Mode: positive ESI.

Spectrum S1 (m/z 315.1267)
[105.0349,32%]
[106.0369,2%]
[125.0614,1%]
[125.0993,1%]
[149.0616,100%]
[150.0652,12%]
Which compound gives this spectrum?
Likely Diethylene glycol dibenzoate, O=C(OCCOCCOC(=O)c1ccccc1)c1ccccc1 or a close isomer (C18H18O5, [M+H]+). RT = 263 s.
Candidates for C18H18O5 [M+H]+, with the chance of each: Diethylene glycol dibenzoate, O=C(OCCOCCOC(=O)c1ccccc1)c1ccccc1, p=0.48; not listed, p=0.52
Fragment ions: 149.0616 C9H9O2+ (loss of C9H10O3); 105.0349 C7H5O+

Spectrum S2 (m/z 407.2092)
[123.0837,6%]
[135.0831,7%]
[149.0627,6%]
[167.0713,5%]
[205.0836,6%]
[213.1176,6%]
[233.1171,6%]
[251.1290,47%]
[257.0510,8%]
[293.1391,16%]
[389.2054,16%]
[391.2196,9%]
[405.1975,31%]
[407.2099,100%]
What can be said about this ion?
Best ion formula, uncertain: C22H31O7+. This scan alone may not settle the call. RT = 248 s

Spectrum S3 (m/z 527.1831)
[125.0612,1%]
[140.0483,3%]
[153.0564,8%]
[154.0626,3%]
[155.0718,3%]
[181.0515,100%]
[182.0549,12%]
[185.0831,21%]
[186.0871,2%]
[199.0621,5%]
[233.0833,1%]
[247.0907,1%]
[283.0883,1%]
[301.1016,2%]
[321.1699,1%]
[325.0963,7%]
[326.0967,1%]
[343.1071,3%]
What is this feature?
[M+H]+ of C24H30O13; a weak lead is COc1cc(C(=O)OCC2OC(Oc3cc(OC)c(OC)c(OC)c3)C(O)C(O)C2O)cc(OC)c1O or something close to it. Class: Tannins. RT = 226 s.
Candidates for C24H30O13 [M+H]+, with the chance of each: COc1cc(C(=O)OCC2OC(Oc3cc(OC)c(OC)c(OC)c3)C(O)C(O)C2O)cc(OC)c1O, p=0.12; COc1cc(OC)c(OC2OC(COC(=O)c3cc(OC)c(O)c(OC)c3)C(O)C(O)C2O)c(OC)c1 (in silico), p=0.04; not listed, p=0.84
Fragment ions: 199.0621 C9H11O5+; 185.0831 C9H13O4+; 181.0515 C9H9O4+; 153.0564 C8H9O3+

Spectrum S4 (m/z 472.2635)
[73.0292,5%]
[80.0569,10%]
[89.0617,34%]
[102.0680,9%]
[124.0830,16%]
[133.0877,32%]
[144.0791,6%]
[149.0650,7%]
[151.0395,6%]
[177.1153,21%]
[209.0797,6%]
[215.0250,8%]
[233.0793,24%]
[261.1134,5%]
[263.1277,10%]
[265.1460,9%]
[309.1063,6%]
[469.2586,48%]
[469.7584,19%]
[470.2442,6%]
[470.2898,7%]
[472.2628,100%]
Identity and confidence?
Small ions: 89.0617 C4H9O2+, 73.0292 C3H5O2+. No formula scored well. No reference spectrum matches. RT = 231 s

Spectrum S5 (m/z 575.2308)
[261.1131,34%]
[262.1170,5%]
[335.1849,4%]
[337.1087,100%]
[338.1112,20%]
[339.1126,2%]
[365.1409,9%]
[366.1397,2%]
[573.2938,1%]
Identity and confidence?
Likely formula C31H36O9 ([M+Na]+, ion C31H36NaO9+). This scan alone may not settle the call. RT = 267 s

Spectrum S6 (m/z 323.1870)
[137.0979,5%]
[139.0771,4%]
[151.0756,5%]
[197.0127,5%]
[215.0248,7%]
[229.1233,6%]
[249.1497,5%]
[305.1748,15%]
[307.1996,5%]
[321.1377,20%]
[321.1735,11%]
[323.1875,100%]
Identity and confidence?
Best ion formula, uncertain: C18H27O5+. This scan alone may not settle the call. RT = 247 s

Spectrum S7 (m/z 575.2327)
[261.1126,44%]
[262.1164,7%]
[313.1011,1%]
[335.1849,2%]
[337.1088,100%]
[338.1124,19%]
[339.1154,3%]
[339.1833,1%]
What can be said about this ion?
Best ion formula, uncertain: C31H36NaO9+. RT = 271 s

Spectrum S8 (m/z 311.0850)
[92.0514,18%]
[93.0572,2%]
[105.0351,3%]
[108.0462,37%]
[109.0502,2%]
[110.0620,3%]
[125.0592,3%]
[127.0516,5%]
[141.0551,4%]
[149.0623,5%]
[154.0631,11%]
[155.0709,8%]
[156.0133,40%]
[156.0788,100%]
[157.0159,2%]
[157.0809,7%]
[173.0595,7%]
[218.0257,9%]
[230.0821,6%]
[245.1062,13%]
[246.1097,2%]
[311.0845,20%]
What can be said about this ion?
[M+H]+ of C12H14N4O4S; best candidate, uncertain: Sulfadimethoxine, COc1cc(NS(=O)(=O)c2ccc(N)cc2)nc(OC)n1. This scan alone may not settle the call. RT = 230 s.
Candidates for C12H14N4O4S [M+H]+, with the chance of each: Sulfadimethoxine, COc1cc(NS(=O)(=O)c2ccc(N)cc2)nc(OC)n1, p=0.57; sulphamoprine, COc1cc(OC)nc(NS(=O)(=O)c2ccc(N)cc2)n1, p=0.07; Sulfadoxine, COc1ncnc(NS(=O)(=O)c2ccc(N)cc2)c1OC, p=0.04; not listed, p=0.32
Fragment ions: 311.0845 precursor; 245.1062 C12H13N4O2+ (loss of H2O2S); 156.0133 C6H6NO2S+ (loss of C6H9N3O2); 155.0709 C8H11O3+ (loss of C4H4N4OS); 141.0551 C7H9O3+ (loss of C5H6N4OS); 127.0516 C5H7N2O2+ (loss of C7H8N2O2S)

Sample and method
Organism or sample type: Homo sapiens
Instrument: maXis
Preparation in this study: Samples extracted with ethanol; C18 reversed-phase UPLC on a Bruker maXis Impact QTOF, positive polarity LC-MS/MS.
Clinical group: healthy late preterm infant
Method: C18 RP-UPLC maXis Impact positive mode
Material: skin swab
Repository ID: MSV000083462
